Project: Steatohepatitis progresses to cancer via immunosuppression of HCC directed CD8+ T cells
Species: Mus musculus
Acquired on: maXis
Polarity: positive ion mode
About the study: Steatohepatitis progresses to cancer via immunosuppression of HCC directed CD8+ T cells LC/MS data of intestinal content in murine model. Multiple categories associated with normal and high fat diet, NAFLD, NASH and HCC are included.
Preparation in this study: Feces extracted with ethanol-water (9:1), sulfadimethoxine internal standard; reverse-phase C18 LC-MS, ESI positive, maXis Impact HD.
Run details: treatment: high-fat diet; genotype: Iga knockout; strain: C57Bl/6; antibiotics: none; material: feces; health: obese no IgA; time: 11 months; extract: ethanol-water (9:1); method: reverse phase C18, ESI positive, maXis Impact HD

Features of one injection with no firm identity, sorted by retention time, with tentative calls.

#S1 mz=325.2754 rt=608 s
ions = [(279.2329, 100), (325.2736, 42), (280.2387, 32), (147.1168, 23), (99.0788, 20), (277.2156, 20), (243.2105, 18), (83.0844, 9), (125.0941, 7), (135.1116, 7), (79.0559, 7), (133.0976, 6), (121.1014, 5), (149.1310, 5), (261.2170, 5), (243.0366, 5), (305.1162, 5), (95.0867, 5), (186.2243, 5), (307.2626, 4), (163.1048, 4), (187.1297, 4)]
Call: Tentatively the lipid FA 18:2;O ethyl ester (C20H36O3, [M+H]+). Confidence 0.52.
Peak formulas, by exact mass: 325.2736: C20H37O3+ precursor | 307.2626: C20H35O2+ | 279.2329: C18H31O2+ | 277.2156: C18H29O2+ | 243.2105: C18H27+ | 147.1168: C11H15+ | 121.1014: C9H13+

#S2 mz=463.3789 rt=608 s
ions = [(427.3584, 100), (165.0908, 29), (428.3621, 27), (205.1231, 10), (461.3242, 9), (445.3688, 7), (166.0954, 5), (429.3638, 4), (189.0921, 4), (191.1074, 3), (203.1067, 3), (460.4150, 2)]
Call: [M+H]+ of C29H50O4; a weak lead is Cc1c(C)c2c(c(C)c1O)CCC(C)(CCCC(C)CCCC(C)(O)CCCC(C)(C)O)O2 or something close to it. Confidence 0.51.
Peak formulas, by exact mass: 445.3688: C29H49O3+ | 427.3584: C29H47O2+ | 205.1231: C13H17O2+ | 165.0908: C10H13O2+
Candidates for C29H50O4 [M+H]+, with the chance of each: Cc1c(C)c2c(c(C)c1O)CCC(C)(CCCC(C)CCCC(C)(O)CCCC(C)(C)O)O2, p=0.37 | CC1=C(C)C(=O)C(CCC(C)(O)CCCC(C)CCCC(C)CCCC(C)(C)O)=C(C)C1=O, p=0.10 | Cc1c(C)c2c(c(C)c1O)CCC(C)(CCCC(C)CC(O)CC(C)CCCC(C)(C)O)O2, p=0.09 | Cc1c(C)c2c(c(C)c1O)CC(O)C(C)(CCCC(C)CCCC(C)CCCC(C)CO)O2 (in silico), p=0.04 | something else, p=0.40

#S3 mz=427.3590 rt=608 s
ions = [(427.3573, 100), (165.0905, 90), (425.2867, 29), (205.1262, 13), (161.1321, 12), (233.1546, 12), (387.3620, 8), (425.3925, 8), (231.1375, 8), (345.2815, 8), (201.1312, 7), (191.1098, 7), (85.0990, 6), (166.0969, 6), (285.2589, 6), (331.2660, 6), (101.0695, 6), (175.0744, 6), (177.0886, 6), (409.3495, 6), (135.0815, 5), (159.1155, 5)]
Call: C29H47O2+; most likely C29H46O2 as [M+H]+. No structure assigned. Likely class: Prenol lipids. Confidence 0.83.
Peak formulas, by exact mass: 427.3573: C29H47O2+ precursor | 285.2589: C21H33+ | 233.1546: C15H21O2+ | 231.1375: C15H19O2+ | 175.0744: C11H11O2+ | 165.0905: C10H13O2+ | 161.1321: C12H17+
Candidates for C29H46O2 [M+H]+, with the chance of each: CC(C)=CCCC(C)=CCCC(C)CCCC1(C)CCc2c(C)c(O)c(C)c(C)c2O1, p=0.21 | Cc1c(C)c2c(c(C)c1O)CCC(C)(CCCC(C)CC=CC(C)C=CCC(C)C)O2, p=0.09 | something else, p=0.70

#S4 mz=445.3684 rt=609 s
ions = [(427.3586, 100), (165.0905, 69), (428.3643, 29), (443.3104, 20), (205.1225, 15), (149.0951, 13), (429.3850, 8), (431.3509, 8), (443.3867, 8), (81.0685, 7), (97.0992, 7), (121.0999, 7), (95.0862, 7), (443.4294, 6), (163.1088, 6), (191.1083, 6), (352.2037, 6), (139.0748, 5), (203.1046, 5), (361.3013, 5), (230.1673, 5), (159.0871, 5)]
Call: C29H49O3+; most likely C29H48O3 as [M+H]+. No structure assigned. Likely class: Prenol lipids. Confidence 0.79.
Peak formulas, by exact mass: 431.3509: C28H47O3+ | 427.3586: C29H47O2+ | 205.1225: C13H17O2+ | 165.0905: C10H13O2+ | 139.0748: C8H11O2+ | 95.0862: C7H11+

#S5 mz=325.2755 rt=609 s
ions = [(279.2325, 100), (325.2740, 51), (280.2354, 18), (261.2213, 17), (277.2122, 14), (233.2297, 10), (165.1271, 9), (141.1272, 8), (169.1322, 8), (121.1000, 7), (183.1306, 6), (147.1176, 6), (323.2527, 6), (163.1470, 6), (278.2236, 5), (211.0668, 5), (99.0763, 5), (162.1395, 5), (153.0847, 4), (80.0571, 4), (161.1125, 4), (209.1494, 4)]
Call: C20H37O3+; most likely C20H36O3 as [M+H]+. No structure assigned. Confidence 0.77.
Peak formulas, by exact mass: 325.2740: C20H37O3+ precursor | 279.2325: C18H31O2+ | 261.2213: C18H29O+ | 165.1271: C11H17O+ | 147.1176: C11H15+ | 141.1272: C9H17O+
Candidates for C20H36O3 [M+H]+, with the chance of each: ethyl 2-decyl-1-oxaspiro[2.5]octane-2-carboxylate, CCCCCCCCCCC1(C(=O)OCC)OC12CCCCC2, p=0.04 | ethyl (7Z)-1-oxacyclooctadec-7-ene-8-carboxylate, CCOC(=O)C1=CCCCCCOCCCCCCCCCC1, p=0.04 | something else, p=0.92

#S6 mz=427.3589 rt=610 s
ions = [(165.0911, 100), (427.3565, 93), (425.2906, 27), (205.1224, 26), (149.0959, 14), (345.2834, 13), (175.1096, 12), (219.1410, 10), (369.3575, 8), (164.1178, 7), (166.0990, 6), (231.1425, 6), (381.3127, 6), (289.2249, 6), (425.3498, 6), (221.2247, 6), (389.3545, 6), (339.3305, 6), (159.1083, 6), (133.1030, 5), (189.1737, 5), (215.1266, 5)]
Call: C29H47O2+; most likely C29H46O2 as [M+H]+. No structure assigned. Likely class: Prenol lipids. Confidence 0.83.
Peak formulas, by exact mass: 205.1224: C13H17O2+ | 165.0911: C10H13O2+ | 149.0959: C10H13O+
Candidates for C29H46O2 [M+H]+, with the chance of each: CC(C)=CCCC(C)=CCCC(C)CCCC1(C)CCc2c(C)c(O)c(C)c(C)c2O1, p=0.38 | C=CC(C(C)CCC=C(C)CCCC(C)C)C1(C)CCc2c(C)c(O)c(C)c(C)c2O1, p=0.09 | Cc1c(C)c2c(c(C)c1O)CCC(C)(CCCC(C)CC=CC(C)C=CCC(C)C)O2, p=0.08 | CC(C)=CCCC(C)CCCC(C)=CCCC1(C)CCc2c(C)c(O)c(C)c(C)c2O1 (in silico), p=0.03 | something else, p=0.42

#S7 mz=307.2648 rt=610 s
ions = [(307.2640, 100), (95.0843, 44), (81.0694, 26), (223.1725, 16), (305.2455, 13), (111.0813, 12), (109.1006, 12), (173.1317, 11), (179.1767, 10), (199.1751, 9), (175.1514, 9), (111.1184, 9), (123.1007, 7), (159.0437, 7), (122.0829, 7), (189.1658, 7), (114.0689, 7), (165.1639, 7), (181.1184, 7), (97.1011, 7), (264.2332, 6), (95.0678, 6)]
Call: The ion is C20H35O2+.

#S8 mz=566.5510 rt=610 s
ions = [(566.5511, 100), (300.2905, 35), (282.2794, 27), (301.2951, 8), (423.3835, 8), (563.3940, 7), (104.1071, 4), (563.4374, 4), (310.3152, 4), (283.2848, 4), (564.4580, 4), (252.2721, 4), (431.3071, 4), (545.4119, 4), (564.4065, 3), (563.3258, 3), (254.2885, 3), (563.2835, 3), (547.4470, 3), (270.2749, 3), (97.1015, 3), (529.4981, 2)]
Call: Best ion formula, uncertain: C36H72NO3+. Confidence 0.89.
Peak formulas, by exact mass: 566.5511: C36H72NO3+ precursor | 423.3835: C27H51O3+ | 300.2905: C18H38NO2+ | 282.2794: C18H36NO+ | 104.1071: C5H14NO+ | 97.1015: C7H13+
Candidates for C36H71NO3 [M+H]+, with the chance of each: CCCCCCCCCCCCCCCCCC(=O)NCCCCCCCCCCCCCCCCCC(=O)O, p=0.15 | something else, p=0.85
